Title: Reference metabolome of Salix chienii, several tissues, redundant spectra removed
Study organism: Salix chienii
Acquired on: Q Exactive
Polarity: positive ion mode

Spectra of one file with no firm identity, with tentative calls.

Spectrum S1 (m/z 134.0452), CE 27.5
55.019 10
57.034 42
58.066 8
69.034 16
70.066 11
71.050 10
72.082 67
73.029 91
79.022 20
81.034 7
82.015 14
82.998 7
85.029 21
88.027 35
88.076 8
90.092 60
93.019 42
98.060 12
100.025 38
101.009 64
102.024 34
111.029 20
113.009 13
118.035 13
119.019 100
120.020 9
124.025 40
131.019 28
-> Ion formula probably C4H8NO4+. The call may need more than this one scan. Much of the strong signal is not assigned to this ion.

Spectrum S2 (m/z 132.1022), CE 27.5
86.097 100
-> C6H14NO2+; most likely C6H13NO2 as [M+H]+. No structure assigned. Class: Carboxylic acids and derivatives. Estimated probability 0.89.
Assigned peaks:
  m/z 86.097 C5H12N+
Ranked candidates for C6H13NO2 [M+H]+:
  Leucine, CC(C)CC(N)C(=O)O 0.36
  Norleucine, CCCCC(N)C(=O)O 0.11
  Isoleucine, CCC(C)C(N)C(=O)O 0.04
  not listed 0.49

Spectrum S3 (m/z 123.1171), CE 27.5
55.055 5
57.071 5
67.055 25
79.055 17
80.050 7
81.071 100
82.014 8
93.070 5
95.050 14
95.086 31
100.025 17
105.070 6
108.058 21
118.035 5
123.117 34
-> Ion formula probably C9H15+. The call may need more than this one scan. Estimated probability 0.78.
Assigned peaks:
  m/z 123.117 C9H15+ precursor
  m/z 95.086 C7H11+
  m/z 93.070 C7H9+
  m/z 81.071 C6H9+
  m/z 79.055 C6H7+
  m/z 67.055 C5H7+
  m/z 57.071 C4H9+
  m/z 55.055 C4H7+

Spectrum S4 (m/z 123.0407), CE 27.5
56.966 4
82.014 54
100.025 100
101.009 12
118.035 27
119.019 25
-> Reads as magnesium adduct ion (MgC4H7N2O+). Estimated probability 0.82.

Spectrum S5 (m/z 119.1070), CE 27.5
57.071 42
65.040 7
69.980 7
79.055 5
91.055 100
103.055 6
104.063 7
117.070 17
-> Ion formula probably C6H15O2+. The call may need more than this one scan.

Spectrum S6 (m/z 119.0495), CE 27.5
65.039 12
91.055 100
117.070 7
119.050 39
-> Composition C8H7O+; not identified further. Estimated probability 1.00.
Assigned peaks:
  m/z 119.050 C8H7O+ precursor
  m/z 91.055 C7H7+
  m/z 65.039 C5H5+
Ranked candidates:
  Phenylacetic acid, O=C(O)Cc1ccccc1 as [M+H-H2O]+ 0.30
  4-ethenylidenecyclohexa-2,5-dien-1-one, C=C=C1C=CC(=O)C=C1 as [M+H]+ 0.04
  not listed 0.66

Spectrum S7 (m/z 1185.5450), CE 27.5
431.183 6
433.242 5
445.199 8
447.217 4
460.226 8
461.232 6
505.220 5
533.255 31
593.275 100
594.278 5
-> Ion formula probably C70H73N8O10+. Much of the strong signal is not assigned to this ion.

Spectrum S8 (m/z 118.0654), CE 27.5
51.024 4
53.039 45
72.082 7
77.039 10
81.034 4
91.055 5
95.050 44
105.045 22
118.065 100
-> Composition C8H8N+; not identified further.

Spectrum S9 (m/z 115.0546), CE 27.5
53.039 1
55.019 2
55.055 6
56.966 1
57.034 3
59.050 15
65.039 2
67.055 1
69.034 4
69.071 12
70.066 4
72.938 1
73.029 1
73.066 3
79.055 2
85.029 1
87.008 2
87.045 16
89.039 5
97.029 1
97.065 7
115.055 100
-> Small ions: 89.039 C7H5+, 67.055 C5H7+, 65.039 C5H5+. Formula: undetermined. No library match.

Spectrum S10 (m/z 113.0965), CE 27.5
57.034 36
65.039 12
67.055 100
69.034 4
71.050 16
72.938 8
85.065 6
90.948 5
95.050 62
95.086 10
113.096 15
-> C7H13O+; most likely C7H12O as [M+H]+. No structure assigned. Estimated probability 0.77.
Assigned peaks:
  m/z 113.096 C7H13O+ precursor
  m/z 95.086 C7H11+
  m/z 85.065 C5H9O+
  m/z 71.050 C4H7O+
  m/z 69.034 C4H5O+
  m/z 67.055 C5H7+
  m/z 65.039 C5H5+
  m/z 57.034 C3H5O+
Ranked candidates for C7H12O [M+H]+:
  4-Heptenal, CCC=CCCC=O 0.08
  1-Hepten-3-one, C=CC(=O)CCCC 0.04
  3-ethylpenta-1,4-dien-3-ol, C=CC(O)(C=C)CC 0.04
  1,6-Heptadien-4-ol, C=CCC(O)CC=C 0.03
  not listed 0.81

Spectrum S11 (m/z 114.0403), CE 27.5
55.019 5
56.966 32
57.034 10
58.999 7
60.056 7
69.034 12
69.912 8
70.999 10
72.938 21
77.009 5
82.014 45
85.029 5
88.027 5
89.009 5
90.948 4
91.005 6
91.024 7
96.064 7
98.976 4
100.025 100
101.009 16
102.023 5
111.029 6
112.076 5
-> Reads as magnesium adduct ion (MgC3H8NO2+). Estimated probability 0.68.

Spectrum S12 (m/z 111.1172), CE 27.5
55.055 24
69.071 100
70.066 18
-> Neutral losses: C3H6 to 69.071, C4H8 to 55.055. Small ions: 69.071 C5H9+. Formula: undetermined. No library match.

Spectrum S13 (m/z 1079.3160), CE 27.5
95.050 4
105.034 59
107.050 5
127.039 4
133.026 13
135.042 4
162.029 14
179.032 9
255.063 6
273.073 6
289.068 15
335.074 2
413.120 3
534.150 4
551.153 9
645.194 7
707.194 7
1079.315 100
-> Small ions: 127.039 C6H7O3+, 107.050 C7H7O+, 95.050 C6H7O+. Formula: undetermined. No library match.

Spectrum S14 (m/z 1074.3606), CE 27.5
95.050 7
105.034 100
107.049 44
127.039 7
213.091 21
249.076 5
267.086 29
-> Small ions: 127.039 C6H7O3+, 107.049 C7H7O+, 95.050 C6H7O+. Formula: undetermined. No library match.

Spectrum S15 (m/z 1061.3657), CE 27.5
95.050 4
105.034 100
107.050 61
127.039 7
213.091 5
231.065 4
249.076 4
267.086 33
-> Small ions: 127.039 C6H7O3+, 107.050 C7H7O+. Formula: undetermined. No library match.

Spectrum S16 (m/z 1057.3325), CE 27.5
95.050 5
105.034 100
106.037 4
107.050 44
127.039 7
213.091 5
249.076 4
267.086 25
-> Small ions: 127.039 C6H7O3+, 107.050 C7H7O+. Formula: undetermined. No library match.

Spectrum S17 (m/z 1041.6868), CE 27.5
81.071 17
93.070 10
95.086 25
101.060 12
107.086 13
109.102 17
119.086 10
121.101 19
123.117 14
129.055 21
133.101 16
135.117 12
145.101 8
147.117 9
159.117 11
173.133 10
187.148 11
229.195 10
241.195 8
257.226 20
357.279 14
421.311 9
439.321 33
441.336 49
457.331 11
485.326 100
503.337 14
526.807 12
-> Ion formula probably C60H97O14+. Estimated probability 0.59.
Assigned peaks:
  m/z 503.337 C30H47O6+
  m/z 485.326 C30H45O5+
  m/z 457.331 C29H45O4+
  m/z 441.336 C29H45O3+
  m/z 439.321 C29H43O3+
  m/z 421.311 C29H41O2+
  m/z 357.279 C24H37O2+
  m/z 257.226 C19H29+
  m/z 241.195 C18H25+
  m/z 229.195 C17H25+
  m/z 187.148 C14H19+
  m/z 173.133 C13H17+
  m/z 159.117 C12H15+
  m/z 147.117 C11H15+
  m/z 145.101 C11H13+
  m/z 135.117 C10H15+
  m/z 133.101 C10H13+
  m/z 129.055 C6H9O3+
  m/z 123.117 C9H15+
  m/z 121.101 C9H13+
  m/z 119.086 C9H11+
  m/z 109.102 C8H13+
  m/z 107.086 C8H11+
  m/z 101.060 C5H9O2+
  m/z 95.086 C7H11+
  m/z 93.070 C7H9+
  m/z 81.071 C6H9+

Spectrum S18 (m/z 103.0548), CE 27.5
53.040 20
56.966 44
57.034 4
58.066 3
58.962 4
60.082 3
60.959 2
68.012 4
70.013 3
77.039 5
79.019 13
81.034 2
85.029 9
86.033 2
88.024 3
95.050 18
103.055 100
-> Ion formula probably C8H7+. The call may need more than this one scan.

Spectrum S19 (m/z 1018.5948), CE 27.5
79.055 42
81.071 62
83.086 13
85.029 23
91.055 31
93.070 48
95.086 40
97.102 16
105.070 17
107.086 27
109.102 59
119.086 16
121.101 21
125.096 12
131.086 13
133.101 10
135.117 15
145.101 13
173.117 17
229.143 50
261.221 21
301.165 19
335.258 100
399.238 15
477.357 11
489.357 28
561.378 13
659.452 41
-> Ion formula probably C51H88NO19+. Estimated probability 0.63.
Assigned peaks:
  m/z 659.452 C39H63O8+
  m/z 561.378 C33H53O7+
  m/z 489.357 C30H49O5+
  m/z 477.357 C29H49O5+
  m/z 399.238 C21H35O7+
  m/z 335.258 C21H35O3+
  m/z 301.165 C15H25O6+
  m/z 261.221 C18H29O+
  m/z 229.143 C12H21O4+
  m/z 173.117 C9H17O3+
  m/z 145.101 C11H13+
  m/z 135.117 C10H15+
  m/z 133.101 C10H13+
  m/z 131.086 C10H11+
  m/z 125.096 C8H13O+
  m/z 121.101 C9H13+
  m/z 119.086 C9H11+
  m/z 109.102 C8H13+
  m/z 107.086 C8H11+
  m/z 105.070 C8H9+
  m/z 97.102 C7H13+
  m/z 95.086 C7H11+
  m/z 93.070 C7H9+
  m/z 91.055 C7H7+
  m/z 85.029 C4H5O2+
  m/z 83.086 C6H11+
  m/z 81.071 C6H9+
  m/z 79.055 C6H7+

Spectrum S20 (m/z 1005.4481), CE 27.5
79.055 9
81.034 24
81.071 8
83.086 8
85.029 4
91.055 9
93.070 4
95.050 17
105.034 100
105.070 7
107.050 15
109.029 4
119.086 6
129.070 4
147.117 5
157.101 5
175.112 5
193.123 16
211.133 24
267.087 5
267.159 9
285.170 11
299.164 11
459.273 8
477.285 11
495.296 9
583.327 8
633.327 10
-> Ion formula probably C54H69O18+. Estimated probability 0.59.
Assigned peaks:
  m/z 633.327 C34H49O11+
  m/z 583.327 C34H47O8+
  m/z 495.296 C27H43O8+
  m/z 477.285 C27H41O7+
  m/z 459.273 C27H39O6+
  m/z 299.164 C19H23O3+
  m/z 285.170 C15H25O5+
  m/z 267.159 C15H23O4+
  m/z 267.087 C13H15O6+
  m/z 211.133 C12H19O3+
  m/z 193.123 C12H17O2+
  m/z 175.112 C12H15O+
  m/z 157.101 C12H13+
  m/z 147.117 C11H15+
  m/z 129.070 C10H9+
  m/z 119.086 C9H11+
  m/z 109.029 C6H5O2+
  m/z 107.050 C7H7O+
  m/z 105.070 C8H9+
  m/z 105.034 C7H5O+
  m/z 95.050 C6H7O+
  m/z 93.070 C7H9+
  m/z 91.055 C7H7+
  m/z 85.029 C4H5O2+
  m/z 83.086 C6H11+
  m/z 81.071 C6H9+
  m/z 81.034 C5H5O+
  m/z 79.055 C6H7+
